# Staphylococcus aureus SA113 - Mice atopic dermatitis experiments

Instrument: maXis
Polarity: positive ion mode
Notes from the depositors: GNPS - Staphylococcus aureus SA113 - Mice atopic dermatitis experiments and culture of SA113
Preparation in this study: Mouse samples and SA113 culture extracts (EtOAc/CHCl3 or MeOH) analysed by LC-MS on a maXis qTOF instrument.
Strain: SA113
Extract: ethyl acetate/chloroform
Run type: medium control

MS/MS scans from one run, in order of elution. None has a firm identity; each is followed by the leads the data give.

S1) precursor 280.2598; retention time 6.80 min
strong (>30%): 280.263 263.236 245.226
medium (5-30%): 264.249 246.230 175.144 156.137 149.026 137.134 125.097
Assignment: Ion formula probably C18H34NO+.
Peak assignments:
280.263 = precursor
263.236 = C18H31O+
245.226 = C18H29+
137.134 = C10H17+
125.097 = C8H13O+

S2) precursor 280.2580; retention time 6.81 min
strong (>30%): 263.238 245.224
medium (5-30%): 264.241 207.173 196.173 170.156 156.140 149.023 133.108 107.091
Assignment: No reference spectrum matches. No confident formula. Losses from the precursor: H2O + NH3 to 245.224.

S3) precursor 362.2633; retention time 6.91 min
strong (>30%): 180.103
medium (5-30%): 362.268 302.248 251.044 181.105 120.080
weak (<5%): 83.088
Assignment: Tentatively methyl (2S)-2-(dodecanoylamino)-3-phenylpropanoate, CCCCCCCCCCCC(=O)NC(Cc1ccccc1)C(=O)OC or a related isomer (C22H35NO3, [M+H]+). Likely class: Carboxylic acids and derivatives.
Ranked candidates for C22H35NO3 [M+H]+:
methyl (2S)-2-(dodecanoylamino)-3-phenylpropanoate, CCCCCCCCCCCC(=O)NC(Cc1ccccc1)C(=O)OC, p=0.55
other, p=0.45
Peak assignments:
362.268 = precursor
302.248 = C20H32NO+
180.103 = C10H14NO2+
120.080 = C8H10N+

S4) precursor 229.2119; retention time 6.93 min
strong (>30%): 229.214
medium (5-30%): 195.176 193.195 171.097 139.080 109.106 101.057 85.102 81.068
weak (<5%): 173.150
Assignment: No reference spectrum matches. No confident formula. Losses from the precursor: C4H8 to 173.150.

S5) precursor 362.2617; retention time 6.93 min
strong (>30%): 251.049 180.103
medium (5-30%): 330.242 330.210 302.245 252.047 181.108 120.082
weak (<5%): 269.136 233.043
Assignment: Tentatively methyl (2S)-2-(dodecanoylamino)-3-phenylpropanoate, CCCCCCCCCCCC(=O)NC(Cc1ccccc1)C(=O)OC or a related isomer (C22H35NO3, [M+H]+). Likely class: Carboxylic acids and derivatives.
Ranked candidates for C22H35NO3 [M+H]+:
methyl (2S)-2-(dodecanoylamino)-3-phenylpropanoate, CCCCCCCCCCCC(=O)NC(Cc1ccccc1)C(=O)OC, p=0.54
other, p=0.46
Peak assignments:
330.242 = C21H32NO2+
180.103 = C10H14NO2+
120.082 = C8H10N+

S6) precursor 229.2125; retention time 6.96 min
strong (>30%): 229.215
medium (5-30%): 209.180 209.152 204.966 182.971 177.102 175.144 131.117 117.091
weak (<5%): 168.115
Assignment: Ion formula probably C14H29O2+. This scan alone may not settle the call.

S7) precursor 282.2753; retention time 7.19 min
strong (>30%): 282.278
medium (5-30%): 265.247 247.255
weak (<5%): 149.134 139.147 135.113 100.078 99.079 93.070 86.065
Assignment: Ion formula probably C18H36NO+. This scan alone may not settle the call.

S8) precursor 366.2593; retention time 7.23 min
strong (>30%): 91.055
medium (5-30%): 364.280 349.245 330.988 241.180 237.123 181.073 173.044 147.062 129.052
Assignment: Ion formula probably C21H36NO4+. This scan alone may not settle the call.
Ranked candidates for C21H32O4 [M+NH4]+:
Benzyloctyl adipate, CCCCC(CC)COC(=O)CCCCC(=O)OCc1ccccc1, p=0.30
6-O-benzyl 1-O-octyl hexanedioate, CCCCCCCCOC(=O)CCCCC(=O)OCc1ccccc1, p=0.03
other, p=0.67
Peak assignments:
241.180 = C14H25O3+
91.055 = C7H7+

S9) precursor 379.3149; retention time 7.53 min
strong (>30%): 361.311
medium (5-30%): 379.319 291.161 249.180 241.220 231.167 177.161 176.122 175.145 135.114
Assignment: Ion formula probably C24H43O3+. This scan alone may not settle the call. Much of the strong signal is not assigned to this ion.

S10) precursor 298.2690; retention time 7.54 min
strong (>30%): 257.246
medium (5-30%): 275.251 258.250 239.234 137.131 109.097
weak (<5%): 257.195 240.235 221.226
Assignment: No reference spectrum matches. Tentative formulas, best first: C18H36NO2+ (score 0.24, explains 43%).

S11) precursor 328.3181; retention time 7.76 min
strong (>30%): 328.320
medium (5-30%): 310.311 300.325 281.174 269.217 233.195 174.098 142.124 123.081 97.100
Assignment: Ion formula probably C20H42NO2+.

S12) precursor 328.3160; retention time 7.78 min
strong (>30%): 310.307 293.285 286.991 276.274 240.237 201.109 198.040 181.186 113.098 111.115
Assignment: Ion formula probably C20H42NO2+. This scan alone may not settle the call.

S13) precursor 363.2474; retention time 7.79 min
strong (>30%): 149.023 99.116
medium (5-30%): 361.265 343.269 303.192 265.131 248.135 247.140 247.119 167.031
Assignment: Tentatively Diheptyl phthalate, CCCCCCCOC(=O)c1ccccc1C(=O)OCCCCCCC or a related isomer (C22H34O4, [M+H]+). Likely class: Benzene and substituted derivatives. This scan alone may not settle the call.
Ranked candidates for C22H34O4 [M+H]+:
Diisoheptyl phthalate, CC(C)CCCCOC(=O)c1ccccc1C(=O)OCCCCC(C)C, p=0.19
Diheptyl phthalate, CCCCCCCOC(=O)c1ccccc1C(=O)OCCCCCCC, p=0.11
bis(4-methylhexyl) benzene-1,2-dicarboxylate, CCC(C)CCCOC(=O)c1ccccc1C(=O)OCCCC(C)CC, p=0.07
bis(4,4-dimethylpentyl) benzene-1,2-dicarboxylate, CC(C)(C)CCCOC(=O)c1ccccc1C(=O)OCCCC(C)(C)C, p=0.05
bis(2,4-dimethylpentan-3-yl) benzene-1,2-dicarboxylate, CC(C)C(OC(=O)c1ccccc1C(=O)OC(C(C)C)C(C)C)C(C)C, p=0.04
other, p=0.54
Peak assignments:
149.023 = C8H5O3+
99.116 = C7H15+

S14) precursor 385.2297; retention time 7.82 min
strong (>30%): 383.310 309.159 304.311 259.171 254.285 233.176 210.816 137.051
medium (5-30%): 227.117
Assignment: The ion is C22H34NaO4+. This ion alone may not settle the call.

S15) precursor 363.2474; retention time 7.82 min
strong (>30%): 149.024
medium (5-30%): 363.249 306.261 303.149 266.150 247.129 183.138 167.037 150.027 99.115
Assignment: Ion formula probably C22H35O4+. This scan alone may not settle the call.
Ranked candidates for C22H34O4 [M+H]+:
Diisoheptyl phthalate, CC(C)CCCCOC(=O)c1ccccc1C(=O)OCCCCC(C)C, p=0.07
Diheptyl phthalate, CCCCCCCOC(=O)c1ccccc1C(=O)OCCCCCCC, p=0.03
other, p=0.90
Peak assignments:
183.138 = C11H19O2+
149.024 = C8H5O3+
99.115 = C7H15+

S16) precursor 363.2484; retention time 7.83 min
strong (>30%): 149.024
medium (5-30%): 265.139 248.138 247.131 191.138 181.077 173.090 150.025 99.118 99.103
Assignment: Ion formula probably C22H35O4+. This scan alone may not settle the call.
Ranked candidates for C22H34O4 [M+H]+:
Diisoheptyl phthalate, CC(C)CCCCOC(=O)c1ccccc1C(=O)OCCCCC(C)C, p=0.07
Diheptyl phthalate, CCCCCCCOC(=O)c1ccccc1C(=O)OCCCCCCC, p=0.03
other, p=0.90
Peak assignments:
247.131 = C15H19O3+
149.024 = C8H5O3+
99.118 = C7H15+

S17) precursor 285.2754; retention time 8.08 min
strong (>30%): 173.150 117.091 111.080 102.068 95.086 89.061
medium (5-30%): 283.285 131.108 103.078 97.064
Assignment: Ion formula probably C18H37O2+.
Ranked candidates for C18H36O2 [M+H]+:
stearic acid, CCCCCCCCCCCCCCCCCC(=O)O, p=0.22
other, p=0.78
Peak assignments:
131.108 = C7H15O2+
117.091 = C6H13O2+
111.080 = C7H11O+
97.064 = C6H9O+
95.086 = C7H11+

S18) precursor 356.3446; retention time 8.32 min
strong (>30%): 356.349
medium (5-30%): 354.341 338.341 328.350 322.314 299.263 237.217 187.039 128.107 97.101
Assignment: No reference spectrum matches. No confident formula. Small ions: 97.101 C7H13+.

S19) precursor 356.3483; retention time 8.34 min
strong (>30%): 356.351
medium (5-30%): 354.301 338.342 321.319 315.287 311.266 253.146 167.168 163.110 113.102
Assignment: Ion formula probably C22H46NO2+.

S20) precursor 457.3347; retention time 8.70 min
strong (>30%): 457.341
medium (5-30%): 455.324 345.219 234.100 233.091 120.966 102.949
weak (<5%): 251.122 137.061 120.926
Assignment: Likely Tris(2-ethylhexyl)phosphate, CCCCC(CC)COP(=O)(OCC(CC)CCCC)OCC(CC)CCCC (C24H51O4P, [M+Na]+).

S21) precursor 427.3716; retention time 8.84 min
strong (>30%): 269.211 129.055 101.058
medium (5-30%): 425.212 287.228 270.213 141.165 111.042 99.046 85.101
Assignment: Ion formula probably C26H51O4+. This scan alone may not settle the call.
Peak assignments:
269.211 = C16H29O3+
141.165 = C10H21+
129.055 = C6H9O3+
85.101 = C6H13+
